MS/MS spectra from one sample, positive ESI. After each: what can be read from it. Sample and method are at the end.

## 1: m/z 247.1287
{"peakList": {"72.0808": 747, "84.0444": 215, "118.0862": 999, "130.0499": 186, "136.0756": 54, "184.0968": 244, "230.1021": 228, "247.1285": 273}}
Tentatively gamma-glutamylvaline, CC(C)C(NC(=O)CCC(N)C(=O)O)C(=O)O (C10H18N2O5, [M+H]+). Class: Carboxylic acids and derivatives. Eluted at 7.2 min.
Possible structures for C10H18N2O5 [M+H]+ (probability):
- gamma-glutamylvaline, CC(C)C(NC(=O)CCC(N)C(=O)O)C(=O)O (0.70)
- 2-amino-5-[[(1S)-1-carboxybutyl]amino]-5-oxopentanoic acid, CCCC(NC(=O)CCC(N)C(=O)O)C(=O)O (0.04)
- other (0.26)
Peaks:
- 247.1285 C10H19N2O5+ (precursor)
- 230.1021 C10H16NO5+ (loss of NH3)
- 184.0968 C9H14NO3+ (loss of CH5NO2)
- 136.0756 C8H10NO+
- 130.0499 C5H8NO3+
- 118.0862 C5H12NO2+
- 84.0444 C4H6NO+
- 72.0808 C4H10N+

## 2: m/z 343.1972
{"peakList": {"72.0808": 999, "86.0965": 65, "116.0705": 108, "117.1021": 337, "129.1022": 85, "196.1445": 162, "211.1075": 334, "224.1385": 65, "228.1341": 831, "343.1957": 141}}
[M+H]+ of C15H26N4O5; a weak lead is Val-Gln-Pro, CC(C)C(N)C(=O)NC(CCC(N)=O)C(=O)N1CCCC1C(=O)O or something close to it. Class: Carboxylic acids and derivatives. Eluted at 7.3 min.
Possible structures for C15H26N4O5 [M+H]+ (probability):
- Val-Gln-Pro, CC(C)C(N)C(=O)NC(CCC(N)=O)C(=O)N1CCCC1C(=O)O (0.54)
- other (0.46)
Peaks:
- 343.1957 C15H27N4O5+ (precursor)
- 228.1341 C10H18N3O3+
- 224.1385 C11H18N3O2+
- 211.1075 C10H15N2O3+
- 196.1445 C10H18N3O+
- 129.1022 C6H13N2O+
- 117.1021 C5H13N2O+
- 116.0705 C5H10NO2+
- 86.0965 C5H12N+
- 72.0808 C4H10N+

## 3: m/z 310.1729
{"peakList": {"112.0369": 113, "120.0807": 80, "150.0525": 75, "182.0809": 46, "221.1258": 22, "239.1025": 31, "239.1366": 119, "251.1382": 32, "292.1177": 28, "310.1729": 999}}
Best ion formula, uncertain: C13H25N3NaO4+. A better scan would help confirm this. Eluted at 7.4 min.
Possible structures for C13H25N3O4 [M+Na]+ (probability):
- Val-Val-Ala, CC(NC(=O)C(NC(=O)C(N)C(C)C)C(C)C)C(=O)O (0.35)
- other (0.65)
Peaks:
- 310.1729 C13H25N3NaO4+ (precursor)
- 251.1382 C13H19N2O3+ (loss of H6NNaO)
- 239.1366 C10H20N2NaO3+ (loss of C3H5NO)
- 221.1258 C10H18N2NaO2+ (loss of C3H7NO2)
- 182.0809 C9H12NO3+
- 150.0525 C6H9NNaO2+
- 120.0807 C8H10N+
- 112.0369 C3H7NNaO2+

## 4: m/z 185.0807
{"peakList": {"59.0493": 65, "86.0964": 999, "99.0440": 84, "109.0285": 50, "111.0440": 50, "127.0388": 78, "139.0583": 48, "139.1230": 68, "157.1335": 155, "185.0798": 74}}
By mass alone: 127.0388 C6H7O3+, 111.0440 C6H7O2+, 99.0440 C5H7O2+, 59.0493 C3H7O+. No confident formula. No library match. Eluted at 7.3 min.

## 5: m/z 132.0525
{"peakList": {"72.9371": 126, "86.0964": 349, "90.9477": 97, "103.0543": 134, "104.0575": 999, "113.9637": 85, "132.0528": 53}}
Mass differences fit CO to 104.0575. No confident formula. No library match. Eluted at 7.4 min.

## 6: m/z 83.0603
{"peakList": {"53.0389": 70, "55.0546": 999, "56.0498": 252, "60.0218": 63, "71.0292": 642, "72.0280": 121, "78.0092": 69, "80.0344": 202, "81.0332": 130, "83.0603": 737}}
Ion C4H7N2+, likely [M+H]+ of C4H6N2; structure open. Eluted at 7.4 min.

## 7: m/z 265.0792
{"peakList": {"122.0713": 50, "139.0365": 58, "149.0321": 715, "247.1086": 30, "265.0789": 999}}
Likely Thymidine, Cc1cn(C2CC(O)C(CO)O2)c(=O)[nH]c1=O (C10H14N2O5, [M+Na]+). Class: Pyrimidine nucleosides. Eluted at 7.4 min.
Possible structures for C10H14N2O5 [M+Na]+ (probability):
- Thymidine, Cc1cn(C2CC(O)C(CO)O2)c(=O)[nH]c1=O (0.75)
- other (0.25)
Peaks:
- 265.0789 C10H14N2NaO5+ (precursor)
- 149.0321 C5H6N2NaO2+
- 139.0365 C5H8NaO3+

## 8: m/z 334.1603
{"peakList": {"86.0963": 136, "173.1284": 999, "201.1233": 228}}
Ion C13H24N3O7+, likely [M+H]+ of C13H23N3O7; structure open. Class: Polypeptides. Eluted at 7.3 min.
Possible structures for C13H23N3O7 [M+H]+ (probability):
- Ser-Leu-Asp, CC(C)CC(NC(=O)C(N)CO)C(=O)NC(CC(=O)O)C(=O)O (0.11)
- Ser-Ile-Asp, CCC(C)C(NC(=O)C(N)CO)C(=O)NC(CC(=O)O)C(=O)O (0.03)
- other (0.86)
Peaks:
- 201.1233 C9H17N2O3+
- 173.1284 C8H17N2O2+
- 86.0963 C5H12N+

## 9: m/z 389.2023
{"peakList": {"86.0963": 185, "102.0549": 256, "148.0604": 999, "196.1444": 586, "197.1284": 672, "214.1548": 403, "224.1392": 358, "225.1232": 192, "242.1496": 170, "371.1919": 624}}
[M+H]+ of C16H28N4O7; a weak lead is Gln-Leu-Glu, CC(C)CC(NC(=O)C(N)CCC(N)=O)C(=O)NC(CCC(=O)O)C(=O)O or something close to it. Eluted at 7.4 min.
Possible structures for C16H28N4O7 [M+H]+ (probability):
- Gln-Leu-Glu, CC(C)CC(NC(=O)C(N)CCC(N)=O)C(=O)NC(CCC(=O)O)C(=O)O (0.41)
- Gln-Ile-Glu, CCC(C)C(NC(=O)C(N)CCC(N)=O)C(=O)NC(CCC(=O)O)C(=O)O (0.04)
- other (0.55)
Peaks:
- 371.1919 C16H27N4O6+ (loss of H2O)
- 242.1496 C11H20N3O3+
- 225.1232 C11H17N2O3+
- 224.1392 C11H18N3O2+
- 214.1548 C10H20N3O2+
- 197.1284 C10H17N2O2+
- 196.1444 C10H18N3O+
- 148.0604 C5H10NO4+
- 102.0549 C4H8NO2+
- 86.0963 C5H12N+

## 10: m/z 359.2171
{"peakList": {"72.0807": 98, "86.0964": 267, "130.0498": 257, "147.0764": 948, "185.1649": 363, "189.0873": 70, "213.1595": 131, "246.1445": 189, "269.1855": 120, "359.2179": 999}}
Ion C17H31N2O6+, likely [M+H]+ of C17H30N2O6; structure open. Class: Carboxylic acids and derivatives. Eluted at 7.2 min.
Possible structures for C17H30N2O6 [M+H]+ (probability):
- NC(=O)CCC(NC(=O)CCCCCCCCCCC(=O)O)C(=O)O (in silico) (0.09)
- CCOC(=O)CCCCCCCCC(=O)NC(CCC(N)=O)C(=O)O (in silico) (0.04)
- other (0.87)
Peaks:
- 359.2179 C17H31N2O6+ (precursor)
- 269.1855 C14H25N2O3+ (loss of C3H6O3)
- 213.1595 C11H21N2O2+
- 189.0873 C7H13N2O4+
- 185.1649 C10H21N2O+
- 147.0764 C5H11N2O3+
- 130.0498 C5H8NO3+
- 86.0964 C5H12N+
- 72.0807 C4H10N+

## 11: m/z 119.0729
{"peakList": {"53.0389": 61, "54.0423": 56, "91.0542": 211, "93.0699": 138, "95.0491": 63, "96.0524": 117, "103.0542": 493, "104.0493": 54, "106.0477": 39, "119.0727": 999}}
By mass alone: 104.0493 C7H6N+, 103.0542 C8H7+, 91.0542 C7H7+, 53.0389 C4H5+. Often a marker: 91.0542 (benzyl or tropylium); isomers are possible. No confident formula. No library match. Eluted at 7.4 min.

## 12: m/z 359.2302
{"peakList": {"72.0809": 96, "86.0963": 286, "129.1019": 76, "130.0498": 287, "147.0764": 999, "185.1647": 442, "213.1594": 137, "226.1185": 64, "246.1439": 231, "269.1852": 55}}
Ion C16H31N4O5+, likely [M+H]+ of C16H30N4O5; structure open. Class: Polypeptides. Eluted at 7.3 min.
Possible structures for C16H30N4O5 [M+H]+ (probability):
- Val-Leu-Gln, CC(C)CC(NC(=O)C(N)C(C)C)C(=O)NC(CCC(N)=O)C(=O)O (0.21)
- Val-Ile-Gln, CCC(C)C(NC(=O)C(N)C(C)C)C(=O)NC(CCC(N)=O)C(=O)O (0.12)
- other (0.67)
Peaks:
- 269.1852 C14H25N2O3+ (loss of C2H6N2O2)
- 246.1439 C10H20N3O4+
- 226.1185 C10H16N3O3+
- 213.1594 C11H21N2O2+
- 185.1647 C10H21N2O+
- 147.0764 C5H11N2O3+
- 130.0498 C5H8NO3+
- 129.1019 C6H13N2O+
- 86.0963 C5H12N+
- 72.0809 C4H10N+

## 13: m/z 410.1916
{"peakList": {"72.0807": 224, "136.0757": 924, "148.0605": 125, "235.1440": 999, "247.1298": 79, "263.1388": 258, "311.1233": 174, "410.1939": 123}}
[M+H]+ of C19H27N3O7; a weak lead is Val-Tyr-Glu, CC(C)C(N)C(=O)NC(Cc1ccc(O)cc1)C(=O)NC(CCC(=O)O)C(=O)O or something close to it. Eluted at 7.5 min.
Possible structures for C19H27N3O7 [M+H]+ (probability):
- Val-Tyr-Glu, CC(C)C(N)C(=O)NC(Cc1ccc(O)cc1)C(=O)NC(CCC(=O)O)C(=O)O (0.10)
- other (0.90)
Peaks:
- 410.1939 C19H28N3O7+ (precursor)
- 311.1233 C14H19N2O6+ (loss of C5H9NO)
- 263.1388 C14H19N2O3+
- 235.1440 C13H19N2O2+
- 148.0605 C5H10NO4+
- 136.0757 C8H10NO+
- 72.0807 C4H10N+

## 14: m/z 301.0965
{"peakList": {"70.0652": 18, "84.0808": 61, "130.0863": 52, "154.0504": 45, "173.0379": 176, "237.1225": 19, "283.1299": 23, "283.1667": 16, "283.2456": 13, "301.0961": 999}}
By mass alone: 130.0863 C6H12NO2+, 84.0808 C5H10N+, 70.0652 C4H8N+. Often a marker: 84.0808 (lysine or pipecolate immonium); isomers are possible. Candidate ion formulas, none certain: C19H13N2O2+ 0.41. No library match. Eluted at 7.2 min.

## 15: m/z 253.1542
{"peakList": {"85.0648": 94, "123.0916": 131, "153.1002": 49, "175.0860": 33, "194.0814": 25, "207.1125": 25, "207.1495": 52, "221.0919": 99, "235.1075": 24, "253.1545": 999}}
Ion C13H21N2O3+, likely [M+H]+ of C13H20N2O3; structure open. Eluted at 7.5 min.
Peaks:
- 253.1545 C13H21N2O3+ (precursor)
- 207.1495 C12H19N2O+ (loss of CH2O2)
- 207.1125 C11H15N2O2+ (loss of C2H6O)
- 194.0814 C10H12NO3+ (loss of C3H9N)
- 175.0860 C10H11N2O+ (loss of C3H10O2)
- 123.0916 C7H11N2+
- 85.0648 C5H9O+

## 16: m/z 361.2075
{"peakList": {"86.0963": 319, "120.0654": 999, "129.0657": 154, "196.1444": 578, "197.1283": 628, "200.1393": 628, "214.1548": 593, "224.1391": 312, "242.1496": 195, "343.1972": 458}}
Ion C15H29N4O6+, likely [M+H]+ of C15H28N4O6; structure open. Eluted at 7.3 min.
Possible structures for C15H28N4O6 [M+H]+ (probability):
- Gln-Leu-Thr, CC(C)CC(NC(=O)C(N)CCC(N)=O)C(=O)NC(C(=O)O)C(C)O (0.11)
- Gln-Ile-Thr, CCC(C)C(NC(=O)C(N)CCC(N)=O)C(=O)NC(C(=O)O)C(C)O (0.08)
- other (0.81)
Peaks:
- 343.1972 C15H27N4O5+ (loss of H2O)
- 242.1496 C11H20N3O3+
- 224.1391 C11H18N3O2+
- 214.1548 C10H20N3O2+
- 200.1393 C9H18N3O2+
- 197.1283 C10H17N2O2+
- 196.1444 C10H18N3O+
- 129.0657 C5H9N2O2+
- 120.0654 C4H10NO3+
- 86.0963 C5H12N+

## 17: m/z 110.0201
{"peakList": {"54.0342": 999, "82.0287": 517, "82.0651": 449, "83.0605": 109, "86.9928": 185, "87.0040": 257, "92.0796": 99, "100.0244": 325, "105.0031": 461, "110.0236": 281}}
Likely magnesium adduct ion: MgC2H4N3O+. A better scan would help confirm this. Eluted at 7.3 min.

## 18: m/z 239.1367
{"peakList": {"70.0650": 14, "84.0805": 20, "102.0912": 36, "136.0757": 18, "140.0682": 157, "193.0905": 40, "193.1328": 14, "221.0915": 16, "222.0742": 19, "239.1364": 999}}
Best ion formula, uncertain: C10H20N2NaO3+. Class: Carboxylic acids and derivatives. Eluted at 7.2 min.
Peaks:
- 239.1364 C10H20N2NaO3+ (precursor)
- 140.0682 C5H11NNaO2+ (loss of C5H9NO)
- 136.0757 C8H10NO+
- 102.0912 C5H12NO+
- 84.0805 C5H10N+
- 70.0650 C4H8N+

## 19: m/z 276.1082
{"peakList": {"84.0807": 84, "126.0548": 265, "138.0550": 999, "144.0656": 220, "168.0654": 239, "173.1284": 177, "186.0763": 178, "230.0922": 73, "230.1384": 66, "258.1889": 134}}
Likely N-Acetylmuramic Acid, CC(=O)NC1C(O)OC(CO)C(O)C1OC(C)C(=O)O or a close isomer (C11H19NO8, [M+H-H2O]+). Class: Organooxygen compounds. Eluted at 7.4 min.
Possible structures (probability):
- N-Acetylmuramic Acid, CC(=O)NC1C(O)OC(CO)C(O)C1OC(C)C(=O)O as [M+H-H2O]+ (0.37)
- CC(O)=NC1C2OCC(O2)C(O)C1OC(C)C(=O)O as [M+H]+ (0.13)
- other (0.50)
Peaks:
- 186.0763 C8H12NO4+ (loss of C3H6O3)
- 168.0654 C8H10NO3+
- 144.0656 C6H10NO3+
- 138.0550 C7H8NO2+
- 126.0548 C6H8NO2+
- 84.0807 C5H10N+

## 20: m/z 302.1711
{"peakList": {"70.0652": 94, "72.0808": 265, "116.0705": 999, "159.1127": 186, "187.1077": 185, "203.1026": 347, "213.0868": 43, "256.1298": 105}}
[M+H]+ of C13H23N3O5; a weak lead is Ser-Val-Pro, CC(C)C(NC(=O)C(N)CO)C(=O)N1CCCC1C(=O)O or something close to it. Class: Carboxylic acids and derivatives. Eluted at 7.3 min.
Possible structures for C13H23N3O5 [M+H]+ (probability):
- Ser-Val-Pro, CC(C)C(NC(=O)C(N)CO)C(=O)N1CCCC1C(=O)O (0.69)
- other (0.31)
Peaks:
- 256.1298 C11H18N3O4+ (loss of C2H6O)
- 213.0868 C9H13N2O4+ (loss of C4H11NO)
- 203.1026 C8H15N2O4+ (loss of C5H9NO)
- 187.1077 C8H15N2O3+
- 159.1127 C7H15N2O2+
- 116.0705 C5H10NO2+
- 72.0808 C4H10N+
- 70.0652 C4H8N+

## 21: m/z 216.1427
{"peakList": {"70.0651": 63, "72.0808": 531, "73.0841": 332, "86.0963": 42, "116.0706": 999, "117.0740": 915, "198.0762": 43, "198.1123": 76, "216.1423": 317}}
Likely Valylproline, CC(C)C(N)C(=O)N1CCCC1C(=O)O or a close isomer (C10H18N2O3, [M+H]+). Class: Carboxylic acids and derivatives. The selected precursor is its M+1 isotope peak. Eluted at 7.2 min.

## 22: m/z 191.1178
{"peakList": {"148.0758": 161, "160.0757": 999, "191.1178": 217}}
Likely N-Methylserotonin, CNCCc1c[nH]c2ccc(O)cc12 (C11H14N2O, [M+H]+). Eluted at 7.3 min.
Possible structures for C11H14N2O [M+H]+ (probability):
- N-Methylserotonin, CNCCc1c[nH]c2ccc(O)cc12 (0.76)
- other (0.24)
Peaks:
- 191.1178 C11H15N2O+ (precursor)
- 160.0757 C10H10NO+ (loss of CH5N)
- 148.0758 C9H10NO+ (loss of C2H5N)

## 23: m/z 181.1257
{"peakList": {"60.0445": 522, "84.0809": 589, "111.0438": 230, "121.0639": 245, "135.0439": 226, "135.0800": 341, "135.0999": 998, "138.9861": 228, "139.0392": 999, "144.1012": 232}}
No confident formula. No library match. Eluted at 7.5 min.

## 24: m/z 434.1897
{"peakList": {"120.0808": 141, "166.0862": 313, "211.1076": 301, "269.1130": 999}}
Best ion formula, uncertain: C21H28N3O7+. Eluted at 7.4 min.
Peaks:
- 269.1130 C12H17N2O5+
- 211.1076 C10H15N2O3+
- 166.0862 C9H12NO2+
- 120.0808 C8H10N+

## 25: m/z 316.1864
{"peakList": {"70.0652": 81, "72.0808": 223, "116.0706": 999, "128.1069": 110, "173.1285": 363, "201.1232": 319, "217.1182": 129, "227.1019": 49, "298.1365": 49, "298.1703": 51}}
[M+H]+ of C14H25N3O5; a weak lead is Thr-Val-Pro, CC(C)C(NC(=O)C(N)C(C)O)C(=O)N1CCCC1C(=O)O or something close to it. Class: Carboxylic acids and derivatives. Eluted at 7.4 min.
Possible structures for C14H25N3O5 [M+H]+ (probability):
- Thr-Val-Pro, CC(C)C(NC(=O)C(N)C(C)O)C(=O)N1CCCC1C(=O)O (0.24)
- Val-Thr-Pro, CC(C)C(N)C(=O)NC(C(=O)N1CCCC1C(=O)O)C(C)O (0.09)
- other (0.67)
Peaks:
- 227.1019 C10H15N2O4+ (loss of C4H11NO)
- 217.1182 C9H17N2O4+ (loss of C5H9NO)
- 201.1232 C9H17N2O3+
- 173.1285 C8H17N2O2+
- 128.1069 C7H14NO+
- 116.0706 C5H10NO2+
- 72.0808 C4H10N+
- 70.0652 C4H8N+

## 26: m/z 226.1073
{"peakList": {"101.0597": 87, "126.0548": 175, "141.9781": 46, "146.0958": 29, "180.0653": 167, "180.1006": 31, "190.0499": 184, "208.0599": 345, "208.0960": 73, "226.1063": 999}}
Ion C11H16NO4+, likely [M+H]+ of C11H15NO4; structure open. Eluted at 7.3 min.

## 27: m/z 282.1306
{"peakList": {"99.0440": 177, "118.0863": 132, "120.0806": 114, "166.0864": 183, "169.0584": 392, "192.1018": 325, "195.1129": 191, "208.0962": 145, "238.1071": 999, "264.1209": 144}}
Mass differences fit H2O to 264.1209. By mass alone: 120.0806 C8H10N+, 118.0863 C5H12NO2+, 99.0440 C5H7O2+. No confident formula. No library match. Eluted at 7.5 min.

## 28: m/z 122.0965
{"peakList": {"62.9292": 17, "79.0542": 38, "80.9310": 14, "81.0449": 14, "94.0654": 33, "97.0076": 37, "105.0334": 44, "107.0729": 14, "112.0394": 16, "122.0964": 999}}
Ion C8H12N+, likely [M+H]+ of C8H11N; structure open. Eluted at 7.3 min.

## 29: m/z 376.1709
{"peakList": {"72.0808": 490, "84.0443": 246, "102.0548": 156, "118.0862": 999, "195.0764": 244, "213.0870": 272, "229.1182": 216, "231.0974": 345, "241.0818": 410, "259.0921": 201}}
[M+H]+ of C15H25N3O8; a weak lead is Glu-Glu-Val, CC(C)C(NC(=O)C(CCC(=O)O)NC(=O)C(N)CCC(=O)O)C(=O)O or something close to it. Class: Polypeptides. Eluted at 7.4 min.
Possible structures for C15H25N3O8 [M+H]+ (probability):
- Glu-Glu-Val, CC(C)C(NC(=O)C(CCC(=O)O)NC(=O)C(N)CCC(=O)O)C(=O)O (0.57)
- other (0.43)
Peaks:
- 259.0921 C10H15N2O6+
- 241.0818 C10H13N2O5+
- 231.0974 C9H15N2O5+
- 229.1182 C10H17N2O4+
- 213.0870 C9H13N2O4+
- 195.0764 C9H11N2O3+
- 118.0862 C5H12NO2+
- 102.0548 C4H8NO2+
- 84.0443 C4H6NO+
- 72.0808 C4H10N+

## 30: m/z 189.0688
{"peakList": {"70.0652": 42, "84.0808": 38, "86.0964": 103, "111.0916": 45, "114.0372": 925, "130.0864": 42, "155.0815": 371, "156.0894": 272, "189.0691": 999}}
Best ion formula, uncertain: C7H13N2O2S+. Eluted at 7.5 min.
Peaks:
- 189.0691 C7H13N2O2S+ (precursor)
- 155.0815 C7H11N2O2+ (loss of H2S)
- 130.0864 C6H12NO2+ (loss of CHNS)
- 114.0372 C5H8NS+ (loss of C2H5NO2)
- 111.0916 C6H11N2+ (loss of CH2O2S)
- 86.0964 C5H12N+
- 84.0808 C5H10N+
- 70.0652 C4H8N+

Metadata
Organism or sample type: Homo sapiens
Preparation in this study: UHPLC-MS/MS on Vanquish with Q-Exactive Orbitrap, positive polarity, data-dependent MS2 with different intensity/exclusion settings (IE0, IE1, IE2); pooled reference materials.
Run details: extract: wet; method: LC-MS/MS positive, data-dependent MS2 setting IE1; material: stool; treatment: omnivore diet
Project: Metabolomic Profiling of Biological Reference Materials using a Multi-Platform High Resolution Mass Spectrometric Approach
